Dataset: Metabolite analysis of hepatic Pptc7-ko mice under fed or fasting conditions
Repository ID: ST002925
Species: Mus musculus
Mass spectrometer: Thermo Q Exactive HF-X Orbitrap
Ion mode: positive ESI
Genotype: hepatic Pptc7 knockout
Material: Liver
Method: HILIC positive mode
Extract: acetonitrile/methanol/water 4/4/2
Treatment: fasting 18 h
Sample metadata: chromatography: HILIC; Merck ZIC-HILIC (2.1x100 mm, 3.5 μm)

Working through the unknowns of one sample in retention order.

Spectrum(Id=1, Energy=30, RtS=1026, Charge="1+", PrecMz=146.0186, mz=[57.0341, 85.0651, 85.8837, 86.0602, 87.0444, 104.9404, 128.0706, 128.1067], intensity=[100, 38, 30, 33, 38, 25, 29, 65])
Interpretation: No confident match or formula.

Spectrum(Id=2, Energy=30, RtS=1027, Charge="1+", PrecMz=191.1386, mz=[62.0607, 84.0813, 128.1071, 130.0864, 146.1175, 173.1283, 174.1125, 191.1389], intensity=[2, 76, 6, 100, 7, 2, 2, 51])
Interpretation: [M+H]+ of C8H18N2O3, probably 2-amino-6-(2-hydroxyethylamino)hexanoic acid, NC(CCCCNCCO)C(=O)O. Class: Carboxylic acids and derivatives.
Structure candidates for C8H18N2O3 [M+H]+, most likely first: 2-amino-6-(2-hydroxyethylamino)hexanoic acid, NC(CCCCNCCO)C(=O)O (74%) | none of these (26%)
Assigned peaks: 191.1389: C8H19N2O3+ precursor | 146.1175: C7H16NO2+ (CH3NO lost) | 130.0864: C6H12NO2+ (piece *CCCCC(N)C(=O)O) | 128.1071: C7H14NO+ (CH5NO2 lost) | 84.0813: C5H10N+ (C3H9NO3 lost)

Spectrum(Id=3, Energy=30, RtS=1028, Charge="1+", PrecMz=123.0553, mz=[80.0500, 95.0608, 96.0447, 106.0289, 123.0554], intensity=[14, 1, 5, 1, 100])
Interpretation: [M+H]+ of C6H6N2O, probably Nicotinamide, NC(=O)c1cccnc1. Class: Pyridines and derivatives.
Structure candidates for C6H6N2O [M+H]+, most likely first: Nicotinamide, NC(=O)c1cccnc1 (73%) | none of these (27%)
Assigned peaks: 123.0554: C6H7N2O+ precursor | 106.0289: C6H4NO+ (NH3 lost) | 96.0447: C5H6NO+ (HCN lost) | 80.0500: C5H6N+ (HNCO lost)

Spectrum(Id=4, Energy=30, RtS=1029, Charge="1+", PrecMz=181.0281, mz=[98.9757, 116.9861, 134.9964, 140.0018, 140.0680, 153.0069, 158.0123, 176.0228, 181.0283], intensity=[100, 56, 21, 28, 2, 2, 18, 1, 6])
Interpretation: Likely calcium adduct ion: CaC6H9N2O2+.

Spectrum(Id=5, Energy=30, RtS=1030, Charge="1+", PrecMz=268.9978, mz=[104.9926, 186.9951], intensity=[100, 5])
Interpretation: Likely salt cluster ion: C6H9O6Na4+.

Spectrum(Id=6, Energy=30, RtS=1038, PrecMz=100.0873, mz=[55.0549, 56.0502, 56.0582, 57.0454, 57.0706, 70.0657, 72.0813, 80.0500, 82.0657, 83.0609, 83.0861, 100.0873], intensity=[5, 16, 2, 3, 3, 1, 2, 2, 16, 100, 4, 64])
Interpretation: Precursor loses NH3 to 83.0609. Fragments with one fitting formula: 83.0609 C4H7N2+. The spectrum may be mixed.

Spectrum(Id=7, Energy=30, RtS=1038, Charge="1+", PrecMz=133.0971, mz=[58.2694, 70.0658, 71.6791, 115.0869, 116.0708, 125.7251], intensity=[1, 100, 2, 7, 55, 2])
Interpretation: [M+H]+ of C5H12N2O2, probably Ornithine, NCCCC(N)C(=O)O. Class: Carboxylic acids and derivatives.
Structure candidates for C5H12N2O2 [M+H]+, most likely first: Ornithine, NCCCC(N)C(=O)O (83%) | none of these (17%)
Assigned peaks: 116.0708: C5H10NO2+ (NH3 lost) | 115.0869: C5H11N2O+ (H2O lost) | 70.0658: C4H8N+ (CH5NO2 lost)

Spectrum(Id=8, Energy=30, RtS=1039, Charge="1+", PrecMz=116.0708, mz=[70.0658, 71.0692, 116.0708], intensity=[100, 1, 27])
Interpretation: Proline, O=C(O)C1CCCN1; C5H9NO2, [M+H]+. No standard was run. Class: Carboxylic acids and derivatives.
Structure candidates for C5H9NO2 [M+H]+, most likely first: Proline, O=C(O)C1CCCN1 (92%) | none of these (8%)
Assigned peaks: 116.0708: C5H10NO2+ precursor | 70.0658: C4H8N+ pyrrolinium (proline/pyrrolidine immonium)

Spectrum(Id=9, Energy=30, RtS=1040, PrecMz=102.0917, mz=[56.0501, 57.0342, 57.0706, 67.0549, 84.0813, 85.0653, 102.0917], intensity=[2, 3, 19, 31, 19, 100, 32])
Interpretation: Precursor loses NH3 to 85.0653, H2O to 84.0813, H2O + NH3 to 67.0549, CH3NO to 57.0706. Fragments with one fitting formula: 85.0653 C5H9O+, 84.0813 C5H10N+. Possible markers: 84.0813 (lysine or pipecolate immonium).

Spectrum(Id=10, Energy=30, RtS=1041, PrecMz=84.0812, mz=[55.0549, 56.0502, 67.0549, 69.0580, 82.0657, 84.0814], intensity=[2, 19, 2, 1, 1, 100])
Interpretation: Precursor loses NH3 to 67.0549, C2H4 to 56.0502.

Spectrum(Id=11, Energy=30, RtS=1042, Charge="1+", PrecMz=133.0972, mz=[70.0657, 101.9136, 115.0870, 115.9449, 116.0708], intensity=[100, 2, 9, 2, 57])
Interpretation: [M+H]+ of C5H12N2O2, probably Ornithine, NCCCC(N)C(=O)O. Class: Carboxylic acids and derivatives.
Structure candidates for C5H12N2O2 [M+H]+, most likely first: Ornithine, NCCCC(N)C(=O)O (83%) | none of these (17%)
Assigned peaks: 116.0708: C5H10NO2+ (NH3 lost) | 115.0870: C5H11N2O+ (H2O lost) | 70.0657: C4H8N+ (CH5NO2 lost)

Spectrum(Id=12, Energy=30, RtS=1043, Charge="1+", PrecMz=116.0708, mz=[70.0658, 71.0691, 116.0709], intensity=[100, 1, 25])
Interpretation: Proline, O=C(O)C1CCCN1; C5H9NO2, [M+H]+. No standard was run. Class: Carboxylic acids and derivatives.
Structure candidates for C5H9NO2 [M+H]+, most likely first: Proline, O=C(O)C1CCCN1 (92%) | none of these (8%)
Assigned peaks: 116.0709: C5H10NO2+ precursor | 70.0658: C4H8N+ pyrrolinium (proline/pyrrolidine immonium)

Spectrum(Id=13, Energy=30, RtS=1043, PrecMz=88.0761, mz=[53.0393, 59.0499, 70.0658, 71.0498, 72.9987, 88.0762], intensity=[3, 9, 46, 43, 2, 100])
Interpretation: C4H10NO+; most likely C4H9NO as [M+H]+. No structure assigned.
Structure candidates for C4H9NO [M+H]+, most likely first: 3-aminobut-3-en-2-ol, C=C(N)C(C)O (12%) | 1-aminobut-3-en-1-ol, C=CCC(N)O (4%) | 2-methylazetidin-2-ol, CC1(O)CCN1 (4%) | none of these (80%)
Assigned peaks: 88.0762: C4H10NO+ precursor | 71.0498: C4H7O+ (NH3 lost) | 70.0658: C4H8N+ (H2O lost) | 59.0499: C3H7O+ (CH3N lost) | 53.0393: C4H5+ (H2O + NH3 lost)

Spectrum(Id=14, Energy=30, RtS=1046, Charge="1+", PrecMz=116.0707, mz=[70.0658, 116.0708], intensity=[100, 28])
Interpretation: Ion formula probably C5H10NO2+. Another ion of the same compound would help confirm this.
Assigned peaks: 116.0708: C5H10NO2+ precursor | 70.0658: C4H8N+ (CH2O2 lost)

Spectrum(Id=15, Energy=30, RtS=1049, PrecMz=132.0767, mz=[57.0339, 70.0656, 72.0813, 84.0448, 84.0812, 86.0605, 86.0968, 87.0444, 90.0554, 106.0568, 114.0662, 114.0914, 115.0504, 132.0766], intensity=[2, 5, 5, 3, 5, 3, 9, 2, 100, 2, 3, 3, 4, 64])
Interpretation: [M+H]+ of C4H9N3O2, probably Creatine, CN(CC(=O)O)C(=N)N. Class: Carboxylic acids and derivatives.
Structure candidates for C4H9N3O2 [M+H]+, most likely first: Creatine, CN(CC(=O)O)C(=N)N (87%) | none of these (13%)
Assigned peaks: 132.0766: C4H10N3O2+ precursor | 115.0504: C4H7N2O2+ (NH3 lost) | 90.0554: C3H8NO2+ (CH2N2 lost)
